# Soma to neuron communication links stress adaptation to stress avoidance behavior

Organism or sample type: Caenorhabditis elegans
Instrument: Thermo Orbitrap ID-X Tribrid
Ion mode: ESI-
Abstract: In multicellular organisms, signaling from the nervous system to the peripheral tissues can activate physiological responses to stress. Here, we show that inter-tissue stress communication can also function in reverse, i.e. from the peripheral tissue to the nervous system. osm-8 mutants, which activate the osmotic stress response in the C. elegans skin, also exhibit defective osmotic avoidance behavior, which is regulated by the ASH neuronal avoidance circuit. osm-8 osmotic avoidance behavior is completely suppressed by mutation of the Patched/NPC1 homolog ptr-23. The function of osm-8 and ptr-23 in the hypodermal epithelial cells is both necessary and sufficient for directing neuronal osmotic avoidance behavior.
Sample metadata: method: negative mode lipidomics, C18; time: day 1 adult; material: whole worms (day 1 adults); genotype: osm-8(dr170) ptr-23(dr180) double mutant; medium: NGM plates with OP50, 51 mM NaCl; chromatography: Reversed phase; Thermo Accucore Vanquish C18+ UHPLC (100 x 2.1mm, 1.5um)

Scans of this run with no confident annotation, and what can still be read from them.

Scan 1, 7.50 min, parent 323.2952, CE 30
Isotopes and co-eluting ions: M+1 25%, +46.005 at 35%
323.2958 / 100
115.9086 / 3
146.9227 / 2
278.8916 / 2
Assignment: Best ion formula, uncertain: C21H39O2-. A better scan would help confirm this.

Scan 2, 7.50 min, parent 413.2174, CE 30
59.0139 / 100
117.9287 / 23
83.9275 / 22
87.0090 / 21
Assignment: Best ion formula, uncertain: C21H33O8-. The spectrum may be mixed.
Peak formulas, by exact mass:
- 87.0090 C3H3O3-
- 59.0139 C2H3O2-

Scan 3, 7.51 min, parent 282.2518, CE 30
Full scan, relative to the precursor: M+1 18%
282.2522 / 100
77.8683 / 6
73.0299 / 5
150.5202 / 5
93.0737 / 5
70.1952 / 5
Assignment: Best ion formula, uncertain: C18H33O2-. The selected precursor is its M+1 isotope peak.

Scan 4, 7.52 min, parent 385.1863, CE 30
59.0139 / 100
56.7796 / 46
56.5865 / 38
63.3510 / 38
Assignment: Composition C19H29O8-; not identified further. A better scan would help confirm this. The spectrum may be mixed.

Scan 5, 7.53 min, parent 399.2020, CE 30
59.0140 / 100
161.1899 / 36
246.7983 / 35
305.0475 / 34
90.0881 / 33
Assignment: Best ion formula, uncertain: C20H31O8-. Some main peaks are unassigned, so the spectrum may be mixed. The spectrum may be mixed.

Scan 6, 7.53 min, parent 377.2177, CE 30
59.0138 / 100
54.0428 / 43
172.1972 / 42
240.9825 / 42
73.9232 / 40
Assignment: Best ion formula, uncertain: C18H33O8-. Some main peaks are unassigned, so the spectrum may be mixed. The spectrum may be mixed.

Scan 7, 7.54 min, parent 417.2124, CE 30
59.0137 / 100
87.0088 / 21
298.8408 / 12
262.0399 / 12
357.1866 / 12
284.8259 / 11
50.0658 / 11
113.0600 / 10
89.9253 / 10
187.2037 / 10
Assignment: Composition C20H33O9-; not identified further. A better scan would help confirm this. The spectrum may be mixed.
Peak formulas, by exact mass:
- 113.0600 C6H9O2-
- 87.0088 C3H3O3-
- 59.0137 C2H3O2-

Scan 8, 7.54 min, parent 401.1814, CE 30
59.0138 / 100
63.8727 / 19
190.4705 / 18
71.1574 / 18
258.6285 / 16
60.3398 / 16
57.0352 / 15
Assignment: Composition C19H29O9-; not identified further. The spectrum may be mixed.
Peak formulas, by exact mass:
- 59.0138 C2H3O2-
- 57.0352 C3H5O-

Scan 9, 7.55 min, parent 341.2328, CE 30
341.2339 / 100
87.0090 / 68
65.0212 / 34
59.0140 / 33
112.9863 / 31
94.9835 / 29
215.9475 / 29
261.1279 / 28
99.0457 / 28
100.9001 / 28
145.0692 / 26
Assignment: Best ion formula, uncertain: C19H33O5-. A better scan would help confirm this. The spectrum may be mixed.

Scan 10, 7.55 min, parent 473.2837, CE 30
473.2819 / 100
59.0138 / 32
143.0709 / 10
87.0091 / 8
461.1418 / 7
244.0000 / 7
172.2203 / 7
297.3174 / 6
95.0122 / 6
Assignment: Candidate ion formulas, none certain: C27H41N2O3S- (48% of fragment height). The spectrum may be mixed.

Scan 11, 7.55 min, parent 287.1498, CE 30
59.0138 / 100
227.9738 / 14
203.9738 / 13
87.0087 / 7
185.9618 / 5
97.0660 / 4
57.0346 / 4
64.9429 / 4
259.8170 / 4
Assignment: Best ion formula, uncertain: C14H23O6-. The spectrum may be mixed.
Peak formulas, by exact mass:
- 97.0660 C6H9O-
- 87.0087 C3H3O3-
- 59.0138 C2H3O2-
- 57.0346 C3H5O-

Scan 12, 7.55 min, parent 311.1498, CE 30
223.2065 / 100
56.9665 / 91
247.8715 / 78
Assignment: Best ion formula, uncertain: C16H23O6-. Another ion of the same compound would help confirm this. The spectrum may be mixed.

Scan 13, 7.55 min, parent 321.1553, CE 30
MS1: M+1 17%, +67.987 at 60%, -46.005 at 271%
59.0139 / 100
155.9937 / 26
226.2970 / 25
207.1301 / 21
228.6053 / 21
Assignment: Best ion formula, uncertain: C14H25O8-.
Peak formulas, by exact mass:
- 59.0139 C2H3O2-

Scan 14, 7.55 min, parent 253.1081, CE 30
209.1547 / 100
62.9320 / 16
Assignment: Best ion formula, uncertain: C13H17O5-. Another ion of the same compound would help confirm this. The spectrum may be mixed.

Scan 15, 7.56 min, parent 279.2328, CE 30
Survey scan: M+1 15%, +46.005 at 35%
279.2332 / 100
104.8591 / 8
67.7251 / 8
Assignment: Best ion formula, uncertain: C18H31O2-. Another ion of the same compound would help confirm this.

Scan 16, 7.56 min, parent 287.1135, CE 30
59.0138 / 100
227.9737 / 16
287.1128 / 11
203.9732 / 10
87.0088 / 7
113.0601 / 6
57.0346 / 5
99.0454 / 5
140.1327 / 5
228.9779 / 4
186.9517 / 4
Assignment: Best ion formula, uncertain: C13H19O7-. The spectrum may be mixed.
Peak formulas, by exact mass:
- 287.1128 precursor
- 113.0601 C6H9O2-
- 99.0454 C5H7O2-
- 87.0088 C3H3O3-
- 59.0138 C2H3O2-
- 57.0346 C3H5O-

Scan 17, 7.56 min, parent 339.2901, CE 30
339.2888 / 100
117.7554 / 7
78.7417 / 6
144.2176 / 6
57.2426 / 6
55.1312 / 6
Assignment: Best ion formula, uncertain: C21H39O3-. A better scan would help confirm this. The spectrum may be mixed.

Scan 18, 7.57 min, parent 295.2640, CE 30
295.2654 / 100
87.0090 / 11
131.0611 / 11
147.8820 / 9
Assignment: Best ion formula, uncertain: C19H35O2-. The spectrum may be mixed.

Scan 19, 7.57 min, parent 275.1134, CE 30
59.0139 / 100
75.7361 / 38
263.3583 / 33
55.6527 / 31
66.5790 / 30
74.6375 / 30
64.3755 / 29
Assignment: Composition C12H19O7-; not identified further. A better scan would help confirm this. The spectrum may be mixed.

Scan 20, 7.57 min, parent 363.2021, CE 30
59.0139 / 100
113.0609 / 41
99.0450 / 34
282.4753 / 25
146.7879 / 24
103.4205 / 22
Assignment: Best ion formula, uncertain: C17H31O8-. The spectrum may be mixed.
Peak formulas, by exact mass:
- 113.0609 C6H9O2-
- 99.0450 C5H7O2-
- 59.0139 C2H3O2-

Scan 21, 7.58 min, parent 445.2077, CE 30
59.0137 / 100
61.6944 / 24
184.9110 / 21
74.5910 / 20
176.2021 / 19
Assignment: Best ion formula, uncertain: C21H33O10-. A better scan would help confirm this. The spectrum may be mixed.
Peak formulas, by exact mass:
- 59.0137 C2H3O2-

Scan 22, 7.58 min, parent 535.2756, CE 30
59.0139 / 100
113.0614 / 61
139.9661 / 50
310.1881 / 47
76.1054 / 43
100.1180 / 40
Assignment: Best ion formula, uncertain: C25H43O12-. Another ion of the same compound would help confirm this. Some main peaks are unassigned, so the spectrum may be mixed. The spectrum may be mixed.

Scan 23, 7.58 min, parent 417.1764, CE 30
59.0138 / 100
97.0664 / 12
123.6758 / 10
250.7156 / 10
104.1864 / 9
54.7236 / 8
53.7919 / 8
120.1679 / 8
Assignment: Best ion formula, uncertain: C19H29O10-. The spectrum may be mixed.
Peak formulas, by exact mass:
- 97.0664 C6H9O-
- 59.0138 C2H3O2-

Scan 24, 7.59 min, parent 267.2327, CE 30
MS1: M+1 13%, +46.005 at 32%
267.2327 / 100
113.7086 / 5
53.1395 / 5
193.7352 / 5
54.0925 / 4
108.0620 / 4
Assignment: Composition C17H31O2-; not identified further. A better scan would help confirm this.

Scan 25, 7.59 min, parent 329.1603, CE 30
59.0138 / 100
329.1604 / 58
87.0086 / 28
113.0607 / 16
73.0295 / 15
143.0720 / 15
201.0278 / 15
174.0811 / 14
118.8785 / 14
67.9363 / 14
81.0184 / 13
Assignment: Best ion formula, uncertain: C16H25O7-. A better scan would help confirm this. The spectrum may be mixed.
Peak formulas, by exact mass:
- 329.1604 precursor
- 143.0720 C7H11O3-
- 113.0607 C6H9O2-
- 87.0086 C3H3O3-
- 81.0184 CH5O4-
- 73.0295 C3H5O2-
- 59.0138 C2H3O2-
